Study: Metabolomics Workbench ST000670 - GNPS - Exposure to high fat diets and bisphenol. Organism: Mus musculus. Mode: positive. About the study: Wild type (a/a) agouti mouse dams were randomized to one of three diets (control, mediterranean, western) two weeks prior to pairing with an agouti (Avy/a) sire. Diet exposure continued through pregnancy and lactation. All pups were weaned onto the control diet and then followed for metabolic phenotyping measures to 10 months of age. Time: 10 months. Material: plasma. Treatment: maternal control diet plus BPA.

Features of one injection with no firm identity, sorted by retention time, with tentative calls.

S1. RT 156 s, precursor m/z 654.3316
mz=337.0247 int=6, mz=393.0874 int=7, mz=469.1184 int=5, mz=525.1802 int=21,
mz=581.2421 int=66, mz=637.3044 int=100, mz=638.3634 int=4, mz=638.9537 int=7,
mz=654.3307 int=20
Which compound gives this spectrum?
Tentatively CC(C)(C)c1ccc(OP2(=O)OCC3(CO2)COP(=O)(Oc2ccc(C(C)(C)C)cc2C(C)(C)C)OC3)c(C(C)(C)C)c1 (C33H50O8P2, [M+NH4]+).
Peak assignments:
  393.0874 C15H23O8P2+
  469.1184 C21H27O8P2+
  525.1802 C25H35O8P2+
  581.2421 C29H43O8P2+
  637.3044 C33H51O8P2+
  654.3307 C33H54NO8P2+ precursor
Chance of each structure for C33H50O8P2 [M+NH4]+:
  CC(C)(C)c1ccc(OP2(=O)OCC3(CO2)COP(=O)(Oc2ccc(C(C)(C)C)cc2C(C)(C)C)OC3)c(C(C)(C)C)c1: 0.63
  something else: 0.37

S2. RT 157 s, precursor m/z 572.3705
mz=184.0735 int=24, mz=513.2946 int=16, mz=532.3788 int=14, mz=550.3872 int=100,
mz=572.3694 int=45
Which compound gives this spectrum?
The ion is C28H56NNaO7P+. Some main peaks are unassigned, so the spectrum may be mixed.

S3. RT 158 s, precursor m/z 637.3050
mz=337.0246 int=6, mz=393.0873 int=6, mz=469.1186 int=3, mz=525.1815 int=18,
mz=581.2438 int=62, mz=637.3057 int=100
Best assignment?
Ion formula probably C33H51O8P2+. This ion alone may not settle the call.
Peak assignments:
  393.0873 C15H23O8P2+
  469.1186 C21H27O8P2+
  525.1815 C25H35O8P2+
  581.2438 C29H43O8P2+
  637.3057 C33H51O8P2+ precursor

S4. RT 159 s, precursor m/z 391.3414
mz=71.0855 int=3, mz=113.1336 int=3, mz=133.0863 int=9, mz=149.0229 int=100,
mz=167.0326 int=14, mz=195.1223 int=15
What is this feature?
The ion is C22H47O5+. A better scan would help confirm this.

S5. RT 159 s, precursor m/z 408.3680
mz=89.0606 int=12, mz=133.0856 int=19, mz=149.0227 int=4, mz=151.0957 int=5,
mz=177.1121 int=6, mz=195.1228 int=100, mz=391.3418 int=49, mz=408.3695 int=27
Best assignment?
Tentatively 2-[2-[2-(2-tetradecoxyethoxy)ethoxy]ethoxy]ethanol, CCCCCCCCCCCCCCOCCOCCOCCOCCO or a related isomer (C22H46O5, [M+NH4]+). Likely class: Organooxygen compounds.
Peak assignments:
  151.0957 C6H15O4+
  195.1228 C8H19O5+
  391.3418 C22H47O5+
  408.3695 C22H50NO5+ precursor
Chance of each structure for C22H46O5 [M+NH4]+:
  2-[2-[2-(2-tetradecoxyethoxy)ethoxy]ethoxy]ethanol, CCCCCCCCCCCCCCOCCOCCOCCOCCO: 0.51
  something else: 0.49

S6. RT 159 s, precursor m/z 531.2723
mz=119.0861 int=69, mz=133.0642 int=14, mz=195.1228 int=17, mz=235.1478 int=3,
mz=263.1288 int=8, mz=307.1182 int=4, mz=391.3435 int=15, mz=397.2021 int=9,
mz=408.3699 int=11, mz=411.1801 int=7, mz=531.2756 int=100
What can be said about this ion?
Fragments with one fitting formula: 119.0861 C9H11+. Formula candidates: C26H44O9P+ 0.41.

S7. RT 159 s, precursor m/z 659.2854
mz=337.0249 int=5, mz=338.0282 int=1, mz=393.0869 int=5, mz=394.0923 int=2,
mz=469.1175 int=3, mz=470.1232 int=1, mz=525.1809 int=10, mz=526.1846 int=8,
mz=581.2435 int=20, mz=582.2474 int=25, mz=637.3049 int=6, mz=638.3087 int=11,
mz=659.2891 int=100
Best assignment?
Ion formula probably C33H50NaO8P2+. This ion alone may not settle the call.
Peak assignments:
  526.1846 C23H37NaO8P2+•
  659.2891 C33H50NaO8P2+ precursor

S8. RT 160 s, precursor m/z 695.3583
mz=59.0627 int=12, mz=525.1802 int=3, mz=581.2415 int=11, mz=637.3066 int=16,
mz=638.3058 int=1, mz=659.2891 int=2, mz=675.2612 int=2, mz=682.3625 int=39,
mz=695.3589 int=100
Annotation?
Ion formula probably C35H57N2O8P2+. This ion alone may not settle the call.

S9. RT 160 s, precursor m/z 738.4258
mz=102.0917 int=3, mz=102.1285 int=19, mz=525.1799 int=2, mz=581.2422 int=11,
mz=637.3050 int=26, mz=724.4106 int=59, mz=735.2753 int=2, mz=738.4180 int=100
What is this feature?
Fragments with one fitting formula: 102.1285 C6H16N+. Formula candidates: C35H64NO15+ 0.16.

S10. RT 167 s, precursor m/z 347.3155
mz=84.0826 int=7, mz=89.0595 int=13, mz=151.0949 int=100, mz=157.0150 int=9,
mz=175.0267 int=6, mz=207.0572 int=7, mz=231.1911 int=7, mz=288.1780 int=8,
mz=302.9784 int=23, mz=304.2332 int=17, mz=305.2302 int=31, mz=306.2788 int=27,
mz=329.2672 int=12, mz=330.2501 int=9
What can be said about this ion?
Ion formula probably C20H43O4+. A better scan would help confirm this.

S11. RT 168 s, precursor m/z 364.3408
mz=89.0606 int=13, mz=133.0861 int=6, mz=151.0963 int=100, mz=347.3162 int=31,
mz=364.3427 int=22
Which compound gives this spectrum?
Likely 2-[2-(2-tetradecoxyethoxy)ethoxy]ethanol, CCCCCCCCCCCCCCOCCOCCOCCO or a close isomer (C20H42O4, [M+NH4]+).
Peak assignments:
  151.0963 C6H15O4+
  347.3162 C20H43O4+
  364.3427 C20H46NO4+ precursor
Chance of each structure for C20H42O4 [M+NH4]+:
  2-[2-(2-tetradecoxyethoxy)ethoxy]ethanol, CCCCCCCCCCCCCCOCCOCCOCCO: 0.72
  something else: 0.28

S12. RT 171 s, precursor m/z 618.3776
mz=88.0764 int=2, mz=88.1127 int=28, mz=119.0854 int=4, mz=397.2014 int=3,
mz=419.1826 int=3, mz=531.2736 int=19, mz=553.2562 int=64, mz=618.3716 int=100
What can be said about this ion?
Fragments with one fitting formula: 119.0854 C9H11+, 88.1127 C5H14N+.

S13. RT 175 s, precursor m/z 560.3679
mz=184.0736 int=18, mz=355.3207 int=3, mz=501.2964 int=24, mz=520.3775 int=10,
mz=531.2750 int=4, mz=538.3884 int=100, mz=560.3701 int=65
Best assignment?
The ion is C27H56NNaO7P+.

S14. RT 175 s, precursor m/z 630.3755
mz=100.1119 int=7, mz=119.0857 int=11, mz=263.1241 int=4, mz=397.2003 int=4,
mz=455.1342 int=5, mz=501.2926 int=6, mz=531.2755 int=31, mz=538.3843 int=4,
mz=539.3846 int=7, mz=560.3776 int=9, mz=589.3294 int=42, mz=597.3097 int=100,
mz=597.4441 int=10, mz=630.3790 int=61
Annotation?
Fragments with one fitting formula: 119.0857 C9H11+, 100.1119 C6H14N+.

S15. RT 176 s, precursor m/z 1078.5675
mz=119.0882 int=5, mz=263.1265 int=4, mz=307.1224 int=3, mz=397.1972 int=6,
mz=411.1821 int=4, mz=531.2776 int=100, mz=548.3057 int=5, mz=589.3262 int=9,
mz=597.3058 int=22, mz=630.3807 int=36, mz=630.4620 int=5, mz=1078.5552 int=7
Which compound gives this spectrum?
Ion formula probably C66H80NO12+. This ion alone may not settle the call. Some main peaks are unassigned, so the spectrum may be mixed.

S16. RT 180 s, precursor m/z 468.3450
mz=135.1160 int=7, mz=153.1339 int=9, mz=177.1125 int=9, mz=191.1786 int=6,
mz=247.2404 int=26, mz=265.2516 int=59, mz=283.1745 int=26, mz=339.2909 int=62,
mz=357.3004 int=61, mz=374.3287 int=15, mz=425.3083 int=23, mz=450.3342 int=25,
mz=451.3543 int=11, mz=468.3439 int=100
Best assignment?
The ion is C23H51NO6P+. A better scan would help confirm this.

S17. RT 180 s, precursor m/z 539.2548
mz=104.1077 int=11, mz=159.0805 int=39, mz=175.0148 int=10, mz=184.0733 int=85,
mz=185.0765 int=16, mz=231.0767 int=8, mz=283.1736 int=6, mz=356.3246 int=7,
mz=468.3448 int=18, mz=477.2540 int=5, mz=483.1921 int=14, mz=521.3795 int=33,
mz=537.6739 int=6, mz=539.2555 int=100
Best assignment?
Losses from the precursor: C4H8 to 483.1921. Fragments with one fitting formula: 104.1077 C5H14NO+.

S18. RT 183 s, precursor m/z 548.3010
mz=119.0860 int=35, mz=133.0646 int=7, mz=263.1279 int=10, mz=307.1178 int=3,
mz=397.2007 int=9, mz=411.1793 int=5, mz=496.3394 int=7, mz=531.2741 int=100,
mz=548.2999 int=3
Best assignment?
C33H42NO6+; most likely C33H38O6 as [M+NH4]+. No structure assigned.
Peak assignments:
  119.0860 C9H11+
  133.0646 C9H9O+
  263.1279 C15H19O4+
  397.2007 C24H29O5+
  411.1793 C24H27O6+
  531.2741 C33H39O6+
  548.2999 C33H42NO6+ precursor

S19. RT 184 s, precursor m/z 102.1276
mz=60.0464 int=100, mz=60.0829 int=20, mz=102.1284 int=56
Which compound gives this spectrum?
Ion formula probably C6H16N+. A better scan would help confirm this. Some main peaks are unassigned, so the spectrum may be mixed.

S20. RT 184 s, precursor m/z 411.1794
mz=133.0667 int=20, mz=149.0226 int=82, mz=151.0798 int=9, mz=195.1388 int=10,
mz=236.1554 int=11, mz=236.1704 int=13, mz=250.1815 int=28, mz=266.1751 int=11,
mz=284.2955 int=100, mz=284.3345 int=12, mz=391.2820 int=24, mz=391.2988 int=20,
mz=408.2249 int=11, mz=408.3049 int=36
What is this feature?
Ion formula probably C24H27O6+. A better scan would help confirm this. Some main peaks are unassigned, so the spectrum may be mixed.

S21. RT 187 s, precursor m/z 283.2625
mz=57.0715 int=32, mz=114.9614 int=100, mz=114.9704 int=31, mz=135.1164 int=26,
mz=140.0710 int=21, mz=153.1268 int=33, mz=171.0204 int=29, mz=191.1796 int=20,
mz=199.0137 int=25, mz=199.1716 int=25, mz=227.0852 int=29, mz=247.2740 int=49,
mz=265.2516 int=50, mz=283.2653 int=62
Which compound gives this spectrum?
Ion formula probably C18H35O2+. Some main peaks are unassigned, so the spectrum may be mixed.

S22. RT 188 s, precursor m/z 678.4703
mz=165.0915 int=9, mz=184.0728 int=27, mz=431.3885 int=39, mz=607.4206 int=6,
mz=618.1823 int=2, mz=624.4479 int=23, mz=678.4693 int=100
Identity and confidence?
Tentatively the lipid PC 27:1;O (C35H68NO9P, [M+H]+). A better scan would help confirm this.
Peak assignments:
  165.0915 C10H13O2+
  184.0728 C5H15NO4P+
  431.3885 C29H51O2+
  678.4693 C35H69NO9P+ precursor

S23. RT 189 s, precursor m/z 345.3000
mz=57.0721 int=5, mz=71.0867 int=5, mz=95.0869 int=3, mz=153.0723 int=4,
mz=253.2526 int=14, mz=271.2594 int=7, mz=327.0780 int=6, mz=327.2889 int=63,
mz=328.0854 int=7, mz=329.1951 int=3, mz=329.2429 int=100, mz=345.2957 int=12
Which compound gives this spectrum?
The ion is C20H41O4+. A better scan would help confirm this.

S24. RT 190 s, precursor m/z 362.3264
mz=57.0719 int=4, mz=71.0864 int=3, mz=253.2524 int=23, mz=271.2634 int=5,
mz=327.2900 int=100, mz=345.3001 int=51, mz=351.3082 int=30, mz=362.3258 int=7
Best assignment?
Probably MG 17:0, C20H40O4, as [M+NH4]+.
Peak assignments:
  253.2524 C17H33O+
  271.2634 C17H35O2+
  327.2900 C20H39O3+
  345.3001 C20H41O4+
  362.3258 C20H44NO4+ precursor

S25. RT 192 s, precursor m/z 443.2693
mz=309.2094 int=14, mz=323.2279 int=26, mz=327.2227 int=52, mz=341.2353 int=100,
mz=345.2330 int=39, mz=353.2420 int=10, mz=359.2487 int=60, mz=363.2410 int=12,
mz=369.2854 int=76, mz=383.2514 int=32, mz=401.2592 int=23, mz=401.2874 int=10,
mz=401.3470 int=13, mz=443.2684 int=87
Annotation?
Ion formula probably C27H40O3P+. Possibly formed in the source.

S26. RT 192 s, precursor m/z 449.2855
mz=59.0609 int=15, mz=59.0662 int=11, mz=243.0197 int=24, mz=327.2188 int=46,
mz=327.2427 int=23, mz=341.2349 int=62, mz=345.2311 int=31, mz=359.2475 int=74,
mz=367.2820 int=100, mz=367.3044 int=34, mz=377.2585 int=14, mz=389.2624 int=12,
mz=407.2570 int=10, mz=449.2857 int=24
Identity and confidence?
Losses from the precursor: C2H4O2 to 389.2624. Fragments with one fitting formula: 59.0609 C2H7N2+.

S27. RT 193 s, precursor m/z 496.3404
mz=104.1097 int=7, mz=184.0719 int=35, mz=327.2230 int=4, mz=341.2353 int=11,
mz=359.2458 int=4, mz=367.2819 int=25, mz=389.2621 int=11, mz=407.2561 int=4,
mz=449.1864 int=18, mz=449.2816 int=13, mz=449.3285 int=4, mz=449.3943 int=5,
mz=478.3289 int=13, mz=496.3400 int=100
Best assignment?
The ion is C24H51NO7P+.

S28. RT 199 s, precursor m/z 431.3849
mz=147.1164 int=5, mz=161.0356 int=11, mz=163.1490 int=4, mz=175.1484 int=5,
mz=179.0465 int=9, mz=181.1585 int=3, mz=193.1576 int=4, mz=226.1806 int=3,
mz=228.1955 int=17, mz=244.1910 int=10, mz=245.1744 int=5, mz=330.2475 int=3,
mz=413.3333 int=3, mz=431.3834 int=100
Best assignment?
Fragments with one fitting formula: 163.1490 C12H19+.

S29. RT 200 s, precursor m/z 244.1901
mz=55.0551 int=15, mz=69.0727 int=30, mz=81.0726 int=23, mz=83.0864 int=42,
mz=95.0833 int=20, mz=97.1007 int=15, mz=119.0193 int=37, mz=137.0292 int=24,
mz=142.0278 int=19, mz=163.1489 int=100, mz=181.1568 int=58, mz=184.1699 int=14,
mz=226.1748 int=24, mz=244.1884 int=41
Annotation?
C13H26NO3+; most likely C13H25NO3 as [M+H]+. No structure assigned. Some main peaks are unassigned, so the spectrum may be mixed.
